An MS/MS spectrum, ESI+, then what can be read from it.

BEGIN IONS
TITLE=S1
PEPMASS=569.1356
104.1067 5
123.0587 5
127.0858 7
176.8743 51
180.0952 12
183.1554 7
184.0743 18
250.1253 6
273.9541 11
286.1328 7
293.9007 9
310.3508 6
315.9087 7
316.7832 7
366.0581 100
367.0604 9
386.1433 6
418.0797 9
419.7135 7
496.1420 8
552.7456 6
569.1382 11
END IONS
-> Precursor loses C8H13NO5 to 366.0581. Small ions: 104.1067 C5H14NO+. tR 9.2 min. CE 15.

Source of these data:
Instrument: Waters SYNAPT G2-S
